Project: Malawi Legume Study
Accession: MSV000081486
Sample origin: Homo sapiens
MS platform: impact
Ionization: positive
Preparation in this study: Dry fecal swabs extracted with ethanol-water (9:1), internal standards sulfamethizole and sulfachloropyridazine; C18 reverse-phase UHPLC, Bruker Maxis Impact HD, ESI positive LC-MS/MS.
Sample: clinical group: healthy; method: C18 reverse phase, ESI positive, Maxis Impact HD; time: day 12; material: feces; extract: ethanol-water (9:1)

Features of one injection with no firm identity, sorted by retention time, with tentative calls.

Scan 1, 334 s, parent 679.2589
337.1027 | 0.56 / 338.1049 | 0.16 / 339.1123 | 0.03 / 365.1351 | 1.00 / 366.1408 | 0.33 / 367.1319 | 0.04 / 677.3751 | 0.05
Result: Tentative formulas, best first: C31H44NaO15+ (67% of fragment height). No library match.

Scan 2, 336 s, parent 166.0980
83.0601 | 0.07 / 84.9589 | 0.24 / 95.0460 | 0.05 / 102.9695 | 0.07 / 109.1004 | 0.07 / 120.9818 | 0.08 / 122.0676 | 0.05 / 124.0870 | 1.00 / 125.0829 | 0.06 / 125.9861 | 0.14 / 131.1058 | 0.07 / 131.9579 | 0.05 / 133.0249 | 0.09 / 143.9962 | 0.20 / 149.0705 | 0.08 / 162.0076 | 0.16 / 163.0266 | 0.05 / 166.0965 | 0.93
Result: Neutral losses: C2H2O to 124.0870. Fragments with one fitting formula: 83.0601 C4H7N2+. Tentative formulas, best first: C8H12N3O+ (31% of fragment height). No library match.

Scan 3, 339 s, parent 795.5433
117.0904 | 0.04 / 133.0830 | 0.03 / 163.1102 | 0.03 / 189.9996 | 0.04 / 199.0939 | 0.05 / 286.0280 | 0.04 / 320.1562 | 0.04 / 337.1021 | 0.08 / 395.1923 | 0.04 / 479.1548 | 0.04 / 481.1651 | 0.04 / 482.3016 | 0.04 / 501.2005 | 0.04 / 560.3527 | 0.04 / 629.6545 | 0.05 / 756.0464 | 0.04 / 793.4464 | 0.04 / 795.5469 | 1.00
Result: Ion formula probably C39H80NaO14+. Another ion of the same compound would help confirm this.

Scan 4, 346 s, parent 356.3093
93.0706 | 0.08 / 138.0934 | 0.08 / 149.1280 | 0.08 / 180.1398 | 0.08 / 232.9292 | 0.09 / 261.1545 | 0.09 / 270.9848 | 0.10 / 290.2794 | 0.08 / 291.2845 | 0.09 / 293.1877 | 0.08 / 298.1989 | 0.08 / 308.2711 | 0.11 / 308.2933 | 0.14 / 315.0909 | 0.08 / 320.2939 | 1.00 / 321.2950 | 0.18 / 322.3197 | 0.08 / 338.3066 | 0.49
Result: Fragments with one fitting formula: 149.1280 C6H17N2O2+, 93.0706 C7H9+. Formula: undetermined. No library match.

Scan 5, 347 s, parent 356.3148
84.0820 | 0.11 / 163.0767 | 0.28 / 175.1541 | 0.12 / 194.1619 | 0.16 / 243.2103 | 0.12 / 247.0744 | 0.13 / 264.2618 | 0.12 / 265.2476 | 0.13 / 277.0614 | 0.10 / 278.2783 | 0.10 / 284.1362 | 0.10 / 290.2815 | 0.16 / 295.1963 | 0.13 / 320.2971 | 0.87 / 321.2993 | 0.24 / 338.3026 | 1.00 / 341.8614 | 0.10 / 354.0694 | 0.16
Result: Ion formula probably C21H42NO3+.

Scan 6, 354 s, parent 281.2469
81.0718 | 0.21 / 83.0858 | 0.62 [C6H11+] / 91.0536 | 0.16 [C7H7+] / 95.0830 | 0.19 / 97.1014 | 0.82 [C7H13+] / 109.1007 | 0.25 [C8H13+] / 111.1177 | 0.33 [C8H15+] / 125.1302 | 0.18 / 133.1033 | 0.34 / 135.1168 | 0.19 [C10H15+] / 147.1129 | 0.18 / 161.1281 | 0.23 / 165.1260 | 0.18 / 193.1549 | 0.17 / 245.2244 | 0.71 / 263.2374 | 1.00 [C18H31O+ (loss of H2O)] / 264.2408 | 0.38 / 281.2433 | 0.29
Result: Composition C18H33O2+; not identified further. This scan alone may not settle the call.

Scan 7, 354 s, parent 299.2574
81.0699 | 0.19 [C6H9+] / 83.0849 | 0.43 [C6H11+] / 95.0865 | 0.23 [C7H11+] / 97.0998 | 0.52 / 109.1018 | 0.28 [C8H13+] / 111.1155 | 0.58 / 125.1315 | 0.30 [C9H17+] / 133.1000 | 0.22 [C10H13+] / 149.1310 | 0.20 / 161.1335 | 0.16 [C12H17+] / 163.1470 | 0.24 [C12H19+] / 165.1282 | 0.17 / 179.1396 | 0.17 / 189.1655 | 0.16 / 207.1745 | 0.26 / 245.2247 | 0.74 [C18H29+ (loss of 3 H2O)] / 263.2356 | 1.00 [C18H31O+ (loss of 2 H2O)] / 264.2416 | 0.17
Result: Composition C18H35O3+; not identified further. This scan alone may not settle the call.
Structure candidates for C18H34O3 [M+H]+, most likely first: FA 18:1+1O, CCCCCCCCC1OC1CCCCCCCC(=O)O (0.29); 12-Oxooctadecanoic acid, CCCCCCC(=O)CCCCCCCCCCC(=O)O (0.05); 13-oxo-octadecanoic acid, CCCCCC(=O)CCCCCCCCCCCC(=O)O (0.03); none of these (0.63)

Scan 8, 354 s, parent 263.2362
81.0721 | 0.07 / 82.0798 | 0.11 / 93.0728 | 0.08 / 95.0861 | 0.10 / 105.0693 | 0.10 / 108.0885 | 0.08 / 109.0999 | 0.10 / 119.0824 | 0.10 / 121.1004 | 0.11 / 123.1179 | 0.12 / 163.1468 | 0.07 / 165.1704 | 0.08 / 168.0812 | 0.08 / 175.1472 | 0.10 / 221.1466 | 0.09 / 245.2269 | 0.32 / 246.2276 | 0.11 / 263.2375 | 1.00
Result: Composition C18H31O+; not identified further.

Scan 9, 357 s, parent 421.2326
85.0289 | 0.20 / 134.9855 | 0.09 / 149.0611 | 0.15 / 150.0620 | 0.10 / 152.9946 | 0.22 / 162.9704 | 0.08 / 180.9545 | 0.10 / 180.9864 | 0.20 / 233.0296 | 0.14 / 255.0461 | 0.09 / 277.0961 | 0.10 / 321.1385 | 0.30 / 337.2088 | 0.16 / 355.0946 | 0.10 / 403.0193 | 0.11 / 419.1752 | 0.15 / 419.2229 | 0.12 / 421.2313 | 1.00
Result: Composition C18H39NaO7P+; not identified further. This scan alone may not settle the call.

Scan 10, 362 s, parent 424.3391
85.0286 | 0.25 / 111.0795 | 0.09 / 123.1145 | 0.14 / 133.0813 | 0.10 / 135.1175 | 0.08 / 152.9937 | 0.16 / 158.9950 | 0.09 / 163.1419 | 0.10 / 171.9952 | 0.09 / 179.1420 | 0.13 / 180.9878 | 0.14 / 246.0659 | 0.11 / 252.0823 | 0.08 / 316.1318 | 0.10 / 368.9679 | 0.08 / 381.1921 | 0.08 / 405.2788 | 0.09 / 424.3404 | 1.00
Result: Ion formula probably C25H46NO4+. This scan alone may not settle the call.

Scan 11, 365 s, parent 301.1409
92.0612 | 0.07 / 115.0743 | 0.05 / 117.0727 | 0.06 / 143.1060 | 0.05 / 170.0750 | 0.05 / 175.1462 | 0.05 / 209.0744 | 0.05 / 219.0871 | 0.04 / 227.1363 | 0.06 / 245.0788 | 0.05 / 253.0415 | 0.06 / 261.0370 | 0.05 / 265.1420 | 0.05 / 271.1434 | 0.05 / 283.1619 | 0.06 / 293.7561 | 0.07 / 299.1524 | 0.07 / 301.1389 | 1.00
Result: Ion formula probably C16H22NaO4+.

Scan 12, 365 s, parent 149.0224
105.0342 | 1.00 [C7H5O+ (loss of CO2)] / 106.0377 | 0.11 / 107.0352 | 0.08 / 121.0256 | 0.27 / 126.9703 | 0.08 / 137.0051 | 0.12 / 149.0231 | 0.75 [precursor]
Result: Ion formula probably C8H5O3+. This scan alone may not settle the call.

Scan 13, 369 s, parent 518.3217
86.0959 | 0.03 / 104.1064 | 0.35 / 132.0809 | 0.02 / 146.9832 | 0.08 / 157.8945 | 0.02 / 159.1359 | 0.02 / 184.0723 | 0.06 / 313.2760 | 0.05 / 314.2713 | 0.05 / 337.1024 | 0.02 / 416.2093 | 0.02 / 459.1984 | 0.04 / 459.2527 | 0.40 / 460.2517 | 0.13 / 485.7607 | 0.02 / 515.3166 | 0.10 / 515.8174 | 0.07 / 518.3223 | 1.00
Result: Composition C24H50NNaO7P+; not identified further. This scan alone may not settle the call.

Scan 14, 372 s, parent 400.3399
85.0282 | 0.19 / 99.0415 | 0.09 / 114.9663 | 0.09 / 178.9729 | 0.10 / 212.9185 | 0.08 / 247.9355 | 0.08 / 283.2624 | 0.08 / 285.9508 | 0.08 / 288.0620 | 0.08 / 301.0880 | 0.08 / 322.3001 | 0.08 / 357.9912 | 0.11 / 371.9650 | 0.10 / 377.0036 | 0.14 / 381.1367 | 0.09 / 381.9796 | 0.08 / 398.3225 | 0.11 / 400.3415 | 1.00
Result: Composition C23H46NO4+; not identified further. This scan alone may not settle the call.

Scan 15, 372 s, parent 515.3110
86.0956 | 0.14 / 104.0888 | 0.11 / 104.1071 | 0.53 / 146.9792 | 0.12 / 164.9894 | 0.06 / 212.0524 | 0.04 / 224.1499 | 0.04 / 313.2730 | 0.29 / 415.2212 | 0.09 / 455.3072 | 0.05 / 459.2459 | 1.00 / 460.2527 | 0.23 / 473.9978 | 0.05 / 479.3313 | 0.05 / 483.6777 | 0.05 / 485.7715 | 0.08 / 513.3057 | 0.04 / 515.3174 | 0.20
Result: Neutral losses: C4H8 to 459.2459. Fragments with one fitting formula: 104.1071 C5H14NO+, 86.0956 C5H12N+. Commonly read as 104.1071 (choline), though other structures fit. Formula: undetermined. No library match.

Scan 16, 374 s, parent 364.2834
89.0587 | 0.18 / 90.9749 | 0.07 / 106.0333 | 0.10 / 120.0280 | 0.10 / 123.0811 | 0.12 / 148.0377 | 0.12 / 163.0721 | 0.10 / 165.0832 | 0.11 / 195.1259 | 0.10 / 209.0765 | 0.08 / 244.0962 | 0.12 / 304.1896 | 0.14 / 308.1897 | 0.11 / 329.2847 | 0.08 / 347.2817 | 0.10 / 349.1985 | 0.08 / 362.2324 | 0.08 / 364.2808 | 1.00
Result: Composition C20H39NNaO3+; not identified further. Another ion of the same compound would help confirm this.

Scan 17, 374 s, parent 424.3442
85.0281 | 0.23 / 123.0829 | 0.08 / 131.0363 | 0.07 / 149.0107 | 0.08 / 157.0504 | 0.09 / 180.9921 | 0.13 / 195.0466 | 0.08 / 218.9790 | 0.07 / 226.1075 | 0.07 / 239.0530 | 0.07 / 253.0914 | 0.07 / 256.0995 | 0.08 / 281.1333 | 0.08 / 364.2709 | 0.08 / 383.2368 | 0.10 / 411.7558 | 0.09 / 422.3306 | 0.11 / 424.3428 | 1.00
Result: Ion formula probably C25H46NO4+. This scan alone may not settle the call.

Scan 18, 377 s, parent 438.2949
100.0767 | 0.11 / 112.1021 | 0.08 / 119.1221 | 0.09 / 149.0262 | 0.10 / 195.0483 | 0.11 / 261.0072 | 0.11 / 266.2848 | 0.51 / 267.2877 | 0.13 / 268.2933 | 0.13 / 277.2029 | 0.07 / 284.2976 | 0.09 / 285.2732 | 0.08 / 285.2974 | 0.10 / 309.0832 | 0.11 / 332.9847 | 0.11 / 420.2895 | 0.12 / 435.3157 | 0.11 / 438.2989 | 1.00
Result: Composition C21H45NO6P+; not identified further. This scan alone may not settle the call.

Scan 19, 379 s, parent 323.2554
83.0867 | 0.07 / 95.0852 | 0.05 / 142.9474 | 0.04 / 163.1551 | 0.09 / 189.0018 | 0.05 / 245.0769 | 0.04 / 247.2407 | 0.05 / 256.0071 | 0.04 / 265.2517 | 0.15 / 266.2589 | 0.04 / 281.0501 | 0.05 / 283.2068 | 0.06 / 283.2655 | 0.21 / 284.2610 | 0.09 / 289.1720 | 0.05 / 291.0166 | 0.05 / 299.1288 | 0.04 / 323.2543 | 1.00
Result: Fragments with one fitting formula: 163.1551 C6H19N4O+, 95.0852 C7H11+, 83.0867 C6H11+. Formula: undetermined. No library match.

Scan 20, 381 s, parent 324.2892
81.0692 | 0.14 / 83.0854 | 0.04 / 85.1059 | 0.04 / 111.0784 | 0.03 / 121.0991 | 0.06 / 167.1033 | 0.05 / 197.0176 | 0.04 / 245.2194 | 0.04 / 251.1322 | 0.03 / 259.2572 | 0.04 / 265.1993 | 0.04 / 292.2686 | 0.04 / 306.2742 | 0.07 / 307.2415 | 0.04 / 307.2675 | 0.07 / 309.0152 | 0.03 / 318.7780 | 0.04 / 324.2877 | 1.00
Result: Ion formula probably C20H38NO2+.

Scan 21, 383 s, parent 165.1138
106.0374 | 0.10 / 107.0539 | 0.10 / 120.0769 | 0.14 / 121.0765 | 0.06 [C7H9N2+ (loss of CH4N2)] / 121.1014 | 0.19 / 124.0869 | 1.00 [C6H10N3+ (loss of C2H3N)] / 125.0873 | 0.23 / 148.0855 | 0.12 / 149.0849 | 0.10 / 160.0660 | 0.11 / 162.0033 | 0.11
Result: Ion formula probably C8H13N4+.

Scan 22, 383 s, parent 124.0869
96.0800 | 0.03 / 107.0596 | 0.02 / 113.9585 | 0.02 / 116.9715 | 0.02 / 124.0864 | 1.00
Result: Ion C6H10N3+, likely [M+H]+ of C6H9N3; structure open.

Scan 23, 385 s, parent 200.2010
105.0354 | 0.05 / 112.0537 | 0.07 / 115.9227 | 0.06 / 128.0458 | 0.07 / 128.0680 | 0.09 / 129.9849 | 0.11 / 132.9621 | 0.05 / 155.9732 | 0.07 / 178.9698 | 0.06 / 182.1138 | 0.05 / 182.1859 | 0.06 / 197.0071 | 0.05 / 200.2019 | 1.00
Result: Ion formula probably C12H26NO+.

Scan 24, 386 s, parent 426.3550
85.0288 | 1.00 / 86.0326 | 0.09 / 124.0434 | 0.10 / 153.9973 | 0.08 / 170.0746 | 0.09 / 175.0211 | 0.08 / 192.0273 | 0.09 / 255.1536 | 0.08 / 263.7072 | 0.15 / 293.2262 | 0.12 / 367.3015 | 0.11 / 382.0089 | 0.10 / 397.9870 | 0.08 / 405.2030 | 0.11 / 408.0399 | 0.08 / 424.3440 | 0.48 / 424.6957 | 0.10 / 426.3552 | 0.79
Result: Composition C25H48NO4+; not identified further. This scan alone may not settle the call.

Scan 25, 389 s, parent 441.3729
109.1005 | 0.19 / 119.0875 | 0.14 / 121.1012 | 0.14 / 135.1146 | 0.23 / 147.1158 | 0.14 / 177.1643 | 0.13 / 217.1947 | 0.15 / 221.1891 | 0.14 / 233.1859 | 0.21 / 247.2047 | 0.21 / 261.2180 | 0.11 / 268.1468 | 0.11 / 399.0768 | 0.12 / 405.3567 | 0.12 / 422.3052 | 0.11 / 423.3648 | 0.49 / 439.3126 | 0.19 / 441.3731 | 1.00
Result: Composition C30H49O2+; not identified further.
